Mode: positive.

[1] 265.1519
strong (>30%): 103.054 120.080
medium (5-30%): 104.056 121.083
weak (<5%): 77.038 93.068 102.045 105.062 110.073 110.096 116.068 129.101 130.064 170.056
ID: Tentatively Phenylalanylvaline, CC(C)C(NC(=O)C(N)Cc1ccccc1)C(=O)O or a related isomer (C14H20N2O3, [M+H]+). Class: Carboxylic acids and derivatives. Retention time: 174 s.
Peak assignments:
  77.038 C6H5+
  103.054 C8H7+
Possible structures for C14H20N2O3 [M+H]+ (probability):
  Phenylalanylvaline, CC(C)C(NC(=O)C(N)Cc1ccccc1)C(=O)O (0.64)
  other (0.36)

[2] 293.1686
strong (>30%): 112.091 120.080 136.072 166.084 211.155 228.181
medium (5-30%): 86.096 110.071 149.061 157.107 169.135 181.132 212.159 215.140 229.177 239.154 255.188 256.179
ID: Small ions: 86.096 C5H12N+. Tentative formulas, best first: C12H25N2O6+ (57% of fragment height). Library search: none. Retention time: 168 s.

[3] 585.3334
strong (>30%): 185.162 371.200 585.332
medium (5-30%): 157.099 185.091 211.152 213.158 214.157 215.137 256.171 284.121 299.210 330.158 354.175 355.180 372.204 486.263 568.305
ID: C25H45N8O8+; most likely C25H44N8O8 as [M+H]+. No structure assigned. Class: Polypeptides. This scan alone may not settle the call. Retention time: 170 s.
Peak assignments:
  185.091 C8H13N2O3+
  213.158 C11H21N2O2+
  214.157 C15H20N+
  299.210 C19H27N2O+
  330.158 C9H24N5O8+
  354.175 C15H24N5O5+
  486.263 C20H36N7O7+ (loss of C5H9NO)
  568.305 C25H42N7O8+ (loss of NH3)
  585.332 C25H45N8O8+ (precursor)
Possible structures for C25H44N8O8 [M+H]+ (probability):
  CC(C)C(NC(=O)C1CCCN1C(=O)C(CC(=O)O)NC(=O)C(NC(=O)C(N)CCCNC(=N)N)C(C)C)C(=O)O (in silico) (0.14)
  other (0.86)

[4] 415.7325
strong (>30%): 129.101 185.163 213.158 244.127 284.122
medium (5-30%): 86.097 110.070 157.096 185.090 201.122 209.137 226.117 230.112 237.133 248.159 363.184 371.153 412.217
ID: Small ions: 86.097 C5H12N+. No formula scored well. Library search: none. Retention time: 171 s.

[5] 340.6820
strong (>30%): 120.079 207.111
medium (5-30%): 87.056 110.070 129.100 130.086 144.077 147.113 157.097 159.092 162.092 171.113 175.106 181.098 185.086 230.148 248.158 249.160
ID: Small ions: 87.056 C3H7N2O+. No formula scored well. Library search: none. Retention time: 171 s.

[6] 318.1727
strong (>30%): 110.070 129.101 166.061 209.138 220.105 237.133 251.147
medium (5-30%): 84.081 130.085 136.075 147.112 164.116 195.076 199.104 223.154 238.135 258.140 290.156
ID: Small ions: 84.081 C5H10N+. Often a marker: 84.081 (lysine or pipecolate immonium); isomers are possible. No formula scored well. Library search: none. Retention time: 171 s.

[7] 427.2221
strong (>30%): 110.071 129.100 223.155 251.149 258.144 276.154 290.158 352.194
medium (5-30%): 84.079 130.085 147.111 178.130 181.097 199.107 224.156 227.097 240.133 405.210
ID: Mass differences fit C2H5NO2 to 352.194. Small ions: 147.111 C6H15N2O2+, 84.079 C5H10N+. Tentative formulas, best first: C21H35N2O5S+ (97% of fragment height). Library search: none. Retention time: 160 s.

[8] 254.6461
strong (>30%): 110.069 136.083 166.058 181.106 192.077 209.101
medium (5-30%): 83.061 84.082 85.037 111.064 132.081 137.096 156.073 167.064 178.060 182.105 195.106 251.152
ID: No formula scored well. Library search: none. Retention time: 168 s.

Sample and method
Listed for the study as a whole: Homo sapiens, Bacteria
MS platform: Orbitrap Fusion
Preparation in this study: Fecal samples; TMT MS3 quantitative proteomics on Orbitrap Fusion; metabolomics by LC-MS/MS on Bruker Maxis qTOF.
Project: UC Severity Multiomics MSV000082094
Keywords: Ulcerative Colitis, Metaproteomics, Quantitative Proteomics
